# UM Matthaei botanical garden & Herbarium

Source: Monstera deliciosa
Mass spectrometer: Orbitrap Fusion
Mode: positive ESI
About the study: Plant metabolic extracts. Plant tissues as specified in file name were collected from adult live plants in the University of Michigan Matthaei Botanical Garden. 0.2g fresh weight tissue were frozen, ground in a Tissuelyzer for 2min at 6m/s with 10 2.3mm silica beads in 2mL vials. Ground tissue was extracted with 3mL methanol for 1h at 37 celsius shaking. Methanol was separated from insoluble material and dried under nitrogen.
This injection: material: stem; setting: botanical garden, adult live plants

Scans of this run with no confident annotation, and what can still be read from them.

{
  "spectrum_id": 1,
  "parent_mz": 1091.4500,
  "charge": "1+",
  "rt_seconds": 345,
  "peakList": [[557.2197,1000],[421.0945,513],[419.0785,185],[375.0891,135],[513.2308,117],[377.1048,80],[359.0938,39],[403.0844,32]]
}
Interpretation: Ion formula C48H76NaO26+; adduct and structure open. Another ion of the same compound would help confirm this. Some main peaks are unassigned, so the spectrum may be mixed.

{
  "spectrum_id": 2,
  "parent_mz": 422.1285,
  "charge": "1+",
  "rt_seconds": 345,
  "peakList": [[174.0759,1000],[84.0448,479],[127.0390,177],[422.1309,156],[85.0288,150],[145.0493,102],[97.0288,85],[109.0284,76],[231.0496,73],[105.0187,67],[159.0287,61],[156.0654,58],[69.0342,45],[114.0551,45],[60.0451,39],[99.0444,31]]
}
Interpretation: Best ion formula, uncertain: C16H24NO12+. (p = 0.76).
Peak formulas, by exact mass: 422.1309 C16H24NO12+ (precursor); 231.0496 C9H11O7+; 174.0759 C7H12NO4+; 159.0287 C6H7O5+; 156.0654 C7H10NO3+; 145.0493 C6H9O4+; 127.0390 C6H7O3+; 114.0551 C5H8NO2+; 109.0284 C6H5O2+; 105.0187 C3H5O4+; 97.0288 C5H5O2+; 85.0288 C4H5O2+; 84.0448 C4H6NO+; 69.0342 C4H5O+

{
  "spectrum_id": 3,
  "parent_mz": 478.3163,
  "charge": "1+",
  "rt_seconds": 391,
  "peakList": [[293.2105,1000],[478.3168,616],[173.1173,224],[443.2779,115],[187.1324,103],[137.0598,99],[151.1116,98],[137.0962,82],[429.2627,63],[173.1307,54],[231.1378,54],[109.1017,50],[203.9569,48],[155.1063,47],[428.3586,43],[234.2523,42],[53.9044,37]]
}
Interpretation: Best ion formula, uncertain: C27H44NO6+. (p = 0.64).
Peak formulas, by exact mass: 478.3168 C27H44NO6+ (precursor); 443.2779 C27H39O5+; 429.2627 C26H37O5+; 293.2105 C18H29O3+; 231.1378 C15H19O2+; 187.1324 C10H19O3+; 173.1173 C9H17O3+; 155.1063 C9H15O2+; 151.1116 C10H15O+; 137.0962 C9H13O+; 137.0598 C8H9O2+; 109.1017 C8H13+

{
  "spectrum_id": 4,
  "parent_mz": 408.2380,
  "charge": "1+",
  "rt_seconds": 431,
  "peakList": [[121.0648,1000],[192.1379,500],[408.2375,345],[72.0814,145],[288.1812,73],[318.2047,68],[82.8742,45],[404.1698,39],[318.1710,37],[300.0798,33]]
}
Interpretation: Best ion formula, uncertain: C22H34NO6+. (p = 0.60).
Peak formulas, by exact mass: 408.2375 C22H34NO6+ (precursor); 288.1812 C14H26NO5+; 192.1379 C12H18NO+; 121.0648 C8H9O+; 72.0814 C4H10N+

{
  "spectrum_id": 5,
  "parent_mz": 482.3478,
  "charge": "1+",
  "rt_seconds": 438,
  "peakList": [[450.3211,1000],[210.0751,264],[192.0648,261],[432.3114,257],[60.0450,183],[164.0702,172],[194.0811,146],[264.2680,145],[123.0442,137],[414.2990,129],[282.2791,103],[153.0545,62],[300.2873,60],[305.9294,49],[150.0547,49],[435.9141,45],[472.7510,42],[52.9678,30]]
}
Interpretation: Neutral losses: CH4O to 450.3211. Formula candidates: C27H48NO6+, score 0.89. Assuming C27H48NO6+: assigned ions: 450.3211 C26H44NO5+, 432.3114 C26H42NO4+, 414.2990 C26H40NO3+, 282.2791 C18H36NO+, 264.2680 C18H34N+, 210.0751 C10H12NO4+, 194.0811 C10H12NO3+, 192.0648 C10H10NO3+, 164.0702 C9H10NO2+, 153.0545 C8H9O3+, 150.0547 C8H8NO2+, 123.0442 C7H7O2+, 60.0450 C2H6NO+. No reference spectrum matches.

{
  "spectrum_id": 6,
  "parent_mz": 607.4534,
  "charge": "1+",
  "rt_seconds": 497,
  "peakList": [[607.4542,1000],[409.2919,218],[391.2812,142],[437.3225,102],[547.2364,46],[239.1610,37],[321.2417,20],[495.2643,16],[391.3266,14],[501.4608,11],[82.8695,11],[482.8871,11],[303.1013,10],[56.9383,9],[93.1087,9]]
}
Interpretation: Formula candidates: C31H63N2O9+, score 0.21. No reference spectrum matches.

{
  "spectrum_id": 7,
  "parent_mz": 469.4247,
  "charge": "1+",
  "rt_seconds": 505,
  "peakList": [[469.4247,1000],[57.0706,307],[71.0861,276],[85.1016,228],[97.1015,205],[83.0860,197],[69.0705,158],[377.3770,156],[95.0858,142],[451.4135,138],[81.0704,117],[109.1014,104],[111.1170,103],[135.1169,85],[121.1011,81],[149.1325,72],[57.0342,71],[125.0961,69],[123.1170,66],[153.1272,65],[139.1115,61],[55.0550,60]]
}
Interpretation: Probably MG 26:1, C29H56O4, as [M+H]+. (p = 0.83).
Peak formulas, by exact mass: 469.4247 C29H57O4+ (precursor); 451.4135 C29H55O3+; 377.3770 C26H49O+; 153.1272 C10H17O+; 149.1325 C11H17+; 139.1115 C9H15O+; 135.1169 C10H15+; 125.0961 C8H13O+; 123.1170 C9H15+; 121.1011 C9H13+; 111.1170 C8H15+; 109.1014 C8H13+; 97.1015 C7H13+; 95.0858 C7H11+; 85.1016 C6H13+; 83.0860 C6H11+; 81.0704 C6H9+; 71.0861 C5H11+; 69.0705 C5H9+; 57.0706 C4H9+; 57.0342 C3H5O+; 55.0550 C4H7+
